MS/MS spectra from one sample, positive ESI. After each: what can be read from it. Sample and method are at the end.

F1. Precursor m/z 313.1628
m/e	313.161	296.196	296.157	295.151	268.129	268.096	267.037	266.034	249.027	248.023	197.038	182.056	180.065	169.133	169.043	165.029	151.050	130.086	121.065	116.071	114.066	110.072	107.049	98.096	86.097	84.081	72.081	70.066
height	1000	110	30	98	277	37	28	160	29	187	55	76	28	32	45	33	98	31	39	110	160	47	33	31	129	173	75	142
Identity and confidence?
Neutral losses: H2O to 295.151. Fragments with one fitting formula: 116.071 C5H10NO2+, 98.096 C6H12N+, 86.097 C5H12N+, 84.081 C5H10N+, 72.081 C4H10N+, 70.066 C4H8N+. Retention 2.0 min.

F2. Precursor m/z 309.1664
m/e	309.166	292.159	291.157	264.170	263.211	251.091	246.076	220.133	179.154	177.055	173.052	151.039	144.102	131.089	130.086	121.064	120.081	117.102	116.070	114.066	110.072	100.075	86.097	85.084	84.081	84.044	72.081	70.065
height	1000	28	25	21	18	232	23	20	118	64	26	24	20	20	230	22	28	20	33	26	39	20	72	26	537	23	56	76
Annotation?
Fragments with one fitting formula: 120.081 C8H10N+, 116.070 C5H10NO2+, 86.097 C5H12N+, 84.081 C5H10N+, 72.081 C4H10N+, 70.065 C4H8N+. Retention 2.0 min.

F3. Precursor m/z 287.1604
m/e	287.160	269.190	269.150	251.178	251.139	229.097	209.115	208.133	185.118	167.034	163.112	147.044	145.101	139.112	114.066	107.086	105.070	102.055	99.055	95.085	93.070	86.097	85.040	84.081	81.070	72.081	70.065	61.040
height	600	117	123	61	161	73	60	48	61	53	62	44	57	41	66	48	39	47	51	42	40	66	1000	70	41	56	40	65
annotation	C13H23N2O5+ precursor	-	C13H21N2O4+ (H2O lost)	-	C13H19N2O3+ (2 H2O lost)	-	C7H17N2O5+ (C6H6 lost)	C12H18NO2+ (CH5NO3 lost)	C10H17O3+	-	C11H15O+	C9H7O2+	C11H13+	C9H15O+	-	C8H11+	-	C4H8NO2+	C4H7N2O+	C7H11+	-	C5H12N+	C3H5N2O+	C5H10N+	C6H9+	C4H10N+	-	-
What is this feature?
Ion formula probably C13H23N2O5+. Confidence 0.72. Retention 2.1 min.

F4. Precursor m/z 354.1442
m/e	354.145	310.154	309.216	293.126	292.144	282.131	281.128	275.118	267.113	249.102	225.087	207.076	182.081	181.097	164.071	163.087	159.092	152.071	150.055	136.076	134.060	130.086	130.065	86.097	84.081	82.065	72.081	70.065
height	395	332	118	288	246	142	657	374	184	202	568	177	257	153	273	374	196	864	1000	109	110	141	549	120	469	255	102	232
annotation	C19H20N3O4+ precursor	C18H20N3O2+ (CO2 lost)	-	-	C18H18N3O+ (CH2O3 lost)	-	C17H17N2O2+ (C2H3NO2 lost)	C18H15N2O+ (CH5NO3 lost)	C16H15N2O2+ (C3H5NO2 lost)	C16H13N2O+	C10H13N2O4+	C10H11N2O3+	C9H12NO3+	C9H13N2O2+	C9H10NO2+	C9H11N2O+	C10H11N2+	C8H10NO2+	C8H8NO2+	C8H10NO+	C8H8NO+	C6H12NO2+	C9H8N+	C5H12N+	C5H10N+	C5H8N+	C4H10N+	C4H8N+
Identity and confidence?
[M+H]+ of C19H19N3O4; best candidate, uncertain: Cc1ncc(CO)c(C2NC(C(=O)O)Cc3c2[nH]c2ccccc32)c1O. Confidence 0.53. Retention 2.1 min.
Possible structures for C19H19N3O4 [M+H]+ (probability): 53% Cc1ncc(CO)c(C2NC(C(=O)O)Cc3c2[nH]c2ccccc32)c1O | 47% none of these

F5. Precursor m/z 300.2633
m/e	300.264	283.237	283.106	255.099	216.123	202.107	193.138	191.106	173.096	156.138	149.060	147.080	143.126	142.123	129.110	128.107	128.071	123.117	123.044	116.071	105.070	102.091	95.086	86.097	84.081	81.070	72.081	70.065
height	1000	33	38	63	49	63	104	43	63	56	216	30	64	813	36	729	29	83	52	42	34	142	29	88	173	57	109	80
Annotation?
Ranked ion formulas (unconfirmed): C16H34N3O2+, score 0.88. Top candidate: [M+H]+ of C16H33N3O2. Assuming C16H34N3O2+: main product ions: 283.237 C16H31N2O2+, 156.138 C9H18NO+, 149.060 C9H9O2+, 142.123 C8H16NO+, 128.107 C7H14NO+, 123.117 C9H15+, 123.044 C7H7O2+, 116.071 C5H10NO2+, 105.070 C8H9+, 102.091 C5H12NO+, 86.097 C5H12N+, 84.081 C5H10N+, 81.070 C6H9+, 72.081 C4H10N+, 70.065 C4H8N+. Retention 2.1 min.

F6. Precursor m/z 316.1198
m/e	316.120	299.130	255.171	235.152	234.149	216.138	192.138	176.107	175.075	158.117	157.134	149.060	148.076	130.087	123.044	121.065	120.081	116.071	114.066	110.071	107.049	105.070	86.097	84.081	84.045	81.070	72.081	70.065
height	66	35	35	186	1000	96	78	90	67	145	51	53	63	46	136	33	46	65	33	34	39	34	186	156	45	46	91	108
annotation	C14H22NO5S+ precursor	-	-	-	C14H20NO2+ (H2O3S lost)	C14H18NO+ (H4O4S lost)	C12H18NO+	C11H14NO+	C11H11O2+	C8H16NO2+	-	C9H9O2+	C9H10NO+	C6H12NO2+	C7H7O2+	-	C8H10N+	C5H10NO2+	-	-	-	-	C5H12N+	C5H10N+	C4H6NO+	C6H9+	C4H10N+	C4H8N+
Annotation?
Ion formula probably C14H22NO5S+. Confidence 0.58. Retention 2.1 min.

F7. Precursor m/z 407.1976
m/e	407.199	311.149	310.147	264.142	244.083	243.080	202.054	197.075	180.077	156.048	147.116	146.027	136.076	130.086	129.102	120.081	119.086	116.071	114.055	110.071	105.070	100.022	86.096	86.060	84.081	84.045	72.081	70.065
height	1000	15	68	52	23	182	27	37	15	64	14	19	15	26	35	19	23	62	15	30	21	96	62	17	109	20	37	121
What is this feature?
Fragments with one fitting formula: 147.116 C11H15+, 120.081 C8H10N+, 119.086 C9H11+, 116.071 C5H10NO2+, 114.055 C5H8NO2+, 105.070 C8H9+, 86.096 C5H12N+, 86.060 C4H8NO+, 84.081 C5H10N+, 84.045 C4H6NO+, 72.081 C4H10N+, 70.065 C4H8N+. Retention 2.0 min.

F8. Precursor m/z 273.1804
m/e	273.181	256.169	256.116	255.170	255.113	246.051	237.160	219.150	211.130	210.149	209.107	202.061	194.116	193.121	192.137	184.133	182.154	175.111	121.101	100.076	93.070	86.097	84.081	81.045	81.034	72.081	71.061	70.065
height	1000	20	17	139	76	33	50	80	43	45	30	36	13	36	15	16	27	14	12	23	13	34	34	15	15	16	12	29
annotation	C13H25N2O4+ precursor	-	-	C13H23N2O3+ (H2O lost)	-	-	C13H21N2O2+ (2 H2O lost)	C13H19N2O+ (3 H2O lost)	-	C12H20NO2+ (CH5NO2 lost)	-	-	-	C12H17O2+ (CH8N2O2 lost)	C12H18NO+ (CH7NO3 lost)	C10H18NO2+ (C3H7NO2 lost)	C11H20NO+ (C2H5NO3 lost)	C12H15O+ (CH10N2O3 lost)	-	C5H10NO+	C7H9+	C5H12N+	C5H10N+	C4H5N2+	C5H5O+	C4H10N+	C3H7N2+	C4H8N+
What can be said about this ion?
Ion formula probably C13H25N2O4+. A better scan would help confirm this. Confidence 0.76. Retention 2.0 min.

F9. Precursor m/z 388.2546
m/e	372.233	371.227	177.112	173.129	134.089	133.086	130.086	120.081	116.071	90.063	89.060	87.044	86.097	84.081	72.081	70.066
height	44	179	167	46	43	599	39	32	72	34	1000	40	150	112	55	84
annotation	-	C16H35O9+ (NH3 lost)	C8H17O4+ from *CCOCCOCCOCCO	-	-	-	-	-	-	-	C4H9O2+ from *CCOCCO	C4H7O2+	-	-	-	-
What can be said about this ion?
Likely Octaethylene glycol, OCCOCCOCCOCCOCCOCCOCCOCCO (C16H34O9, [M+NH4]+). Likely class: Organooxygen compounds. Confidence 0.88. Retention 2.0 min.
Possible structures for C16H34O9 [M+NH4]+ (probability): 88% Octaethylene glycol, OCCOCCOCCOCCOCCOCCOCCOCCO | 12% none of these

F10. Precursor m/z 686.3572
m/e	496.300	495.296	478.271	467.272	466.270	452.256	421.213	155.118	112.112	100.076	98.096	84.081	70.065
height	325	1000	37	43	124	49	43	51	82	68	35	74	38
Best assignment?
Fragments with one fitting formula: 112.112 C7H14N+, 84.081 C5H10N+. Retention 2.0 min.

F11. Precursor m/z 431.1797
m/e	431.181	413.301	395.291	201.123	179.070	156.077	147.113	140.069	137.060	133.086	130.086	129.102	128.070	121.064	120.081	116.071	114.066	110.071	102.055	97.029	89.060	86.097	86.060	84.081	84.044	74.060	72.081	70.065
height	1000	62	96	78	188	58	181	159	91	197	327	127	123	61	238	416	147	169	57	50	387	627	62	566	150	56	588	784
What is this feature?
Fragments with one fitting formula: 147.113 C6H15N2O2+, 120.081 C8H10N+, 116.071 C5H10NO2+, 102.055 C4H8NO2+, 89.060 C4H9O2+, 86.097 C5H12N+, 86.060 C4H8NO+, 84.081 C5H10N+, 84.044 C4H6NO+, 74.060 C3H8NO+, 72.081 C4H10N+, 70.065 C4H8N+. Retention 2.1 min.

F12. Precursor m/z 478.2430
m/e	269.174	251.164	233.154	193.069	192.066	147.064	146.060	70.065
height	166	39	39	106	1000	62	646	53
annotation	C15H25O4+	-	-	-	C10H10NO3+	-	C9H8NO+	C4H8N+
Which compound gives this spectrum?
Ion formula probably C25H36NO8+. Confidence 0.61. Retention 2.0 min.

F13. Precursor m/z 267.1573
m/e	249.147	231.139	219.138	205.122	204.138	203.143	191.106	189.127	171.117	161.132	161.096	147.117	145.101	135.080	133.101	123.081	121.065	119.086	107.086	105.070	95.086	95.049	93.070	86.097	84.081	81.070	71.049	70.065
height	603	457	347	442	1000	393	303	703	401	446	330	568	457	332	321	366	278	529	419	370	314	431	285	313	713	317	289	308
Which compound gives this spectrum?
Neutral losses: H2O to 249.147, CH2O2 + H2O to 203.143. Fragments with one fitting formula: 161.132 C12H17+, 147.117 C11H15+, 145.101 C11H13+, 119.086 C9H11+, 107.086 C8H11+, 105.070 C8H9+, 95.086 C7H11+, 93.070 C7H9+, 86.097 C5H12N+, 84.081 C5H10N+, 81.070 C6H9+, 70.065 C4H8N+. Retention 2.0 min.

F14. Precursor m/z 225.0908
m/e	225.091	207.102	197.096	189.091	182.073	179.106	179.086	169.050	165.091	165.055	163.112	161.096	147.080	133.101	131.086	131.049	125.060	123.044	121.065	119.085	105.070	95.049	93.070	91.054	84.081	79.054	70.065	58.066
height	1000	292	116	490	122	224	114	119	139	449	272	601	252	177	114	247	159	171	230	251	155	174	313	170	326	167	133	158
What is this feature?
Neutral losses: CO to 197.096, CH2O2 to 179.086. Fragments with one fitting formula: 131.086 C10H11+, 119.085 C9H11+, 105.070 C8H9+, 93.070 C7H9+, 91.054 C7H7+, 84.081 C5H10N+, 79.054 C6H7+, 70.065 C4H8N+, 58.066 C3H8N+. Retention 2.0 min.

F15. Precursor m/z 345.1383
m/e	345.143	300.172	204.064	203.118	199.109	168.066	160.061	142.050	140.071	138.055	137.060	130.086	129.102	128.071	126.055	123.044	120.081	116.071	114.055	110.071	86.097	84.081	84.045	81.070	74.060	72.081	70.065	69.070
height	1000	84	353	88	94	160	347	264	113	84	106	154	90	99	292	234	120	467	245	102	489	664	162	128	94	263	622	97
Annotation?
Fragments with one fitting formula: 142.050 C6H8NO3+, 120.081 C8H10N+, 116.071 C5H10NO2+, 114.055 C5H8NO2+, 86.097 C5H12N+, 84.081 C5H10N+, 84.045 C4H6NO+, 81.070 C6H9+, 74.060 C3H8NO+, 72.081 C4H10N+, 70.065 C4H8N+, 69.070 C5H9+. Ranked ion formulas (unconfirmed): C13H21N4O7+, score 0.13. Retention 2.1 min.

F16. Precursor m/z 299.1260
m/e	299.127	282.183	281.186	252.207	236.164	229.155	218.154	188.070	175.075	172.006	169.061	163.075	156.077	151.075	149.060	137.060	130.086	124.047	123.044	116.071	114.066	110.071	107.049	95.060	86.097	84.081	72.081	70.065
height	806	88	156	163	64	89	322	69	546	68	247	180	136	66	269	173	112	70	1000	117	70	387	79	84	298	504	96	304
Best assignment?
Fragments with one fitting formula: 116.071 C5H10NO2+, 95.060 C5H7N2+, 86.097 C5H12N+, 84.081 C5H10N+, 72.081 C4H10N+, 70.065 C4H8N+. Ranked ion formulas (unconfirmed): C13H20ClN4O2+, score 0.13. Retention 2.0 min.

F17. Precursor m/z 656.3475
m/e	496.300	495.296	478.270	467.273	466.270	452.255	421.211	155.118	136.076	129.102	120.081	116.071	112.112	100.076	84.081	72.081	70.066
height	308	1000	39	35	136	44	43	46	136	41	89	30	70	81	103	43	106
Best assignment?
Fragments with one fitting formula: 120.081 C8H10N+, 112.112 C7H14N+, 84.081 C5H10N+, 70.066 C4H8N+. Retention 2.0 min.

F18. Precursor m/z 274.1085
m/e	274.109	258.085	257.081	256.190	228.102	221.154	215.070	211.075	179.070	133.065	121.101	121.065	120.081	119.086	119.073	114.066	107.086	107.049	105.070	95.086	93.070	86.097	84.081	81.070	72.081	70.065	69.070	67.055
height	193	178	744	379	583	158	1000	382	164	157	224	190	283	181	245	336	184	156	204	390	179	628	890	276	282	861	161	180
annotation	C15H16NO4+ precursor	-	C15H13O4+ (NH3 lost)	-	C14H14NO2+ (CH2O2 lost)	-	C13H11O3+ (C2H5NO lost)	C14H11O2+ (CH5NO2 lost)	C10H11O3+ (C5H5NO lost)	C9H9O+	-	C8H9O+	C8H10N+	C9H11+	C8H9N+•	-	C8H11+	C7H7O+	C8H9+	C7H11+	C7H9+	-	C5H10N+	C6H9+	C4H10N+	C4H8N+	C5H9+	C5H7+
What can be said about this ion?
Ion formula probably C15H16NO4+. Confidence 0.76. Retention 2.1 min.

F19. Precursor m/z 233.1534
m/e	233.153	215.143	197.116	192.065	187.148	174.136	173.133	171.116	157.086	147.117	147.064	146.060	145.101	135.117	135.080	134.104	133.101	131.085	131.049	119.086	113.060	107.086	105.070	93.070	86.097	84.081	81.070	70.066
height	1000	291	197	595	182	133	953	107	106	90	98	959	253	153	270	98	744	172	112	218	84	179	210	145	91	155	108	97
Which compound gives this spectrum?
Neutral losses: H2O to 215.143, CH2O2 to 187.148, C2H4O2 to 173.133. Fragments with one fitting formula: 173.133 C13H17+, 147.117 C11H15+, 145.101 C11H13+, 135.117 C10H15+, 131.085 C10H11+, 119.086 C9H11+, 107.086 C8H11+, 105.070 C8H9+, 93.070 C7H9+, 86.097 C5H12N+, 84.081 C5H10N+, 81.070 C6H9+, 70.066 C4H8N+. Retention 2.0 min.

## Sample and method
Species: Mus musculus
Instrument: Q Exactive
Preparation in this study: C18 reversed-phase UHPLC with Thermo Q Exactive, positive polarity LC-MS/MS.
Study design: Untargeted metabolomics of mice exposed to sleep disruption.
Run details: method: C18 reversed-phase UHPLC, positive mode, Q Exactive; strain: C57BL/6N; treatment: sleep disruption (group not specified)
Dataset: ONR MouseStudy
Repository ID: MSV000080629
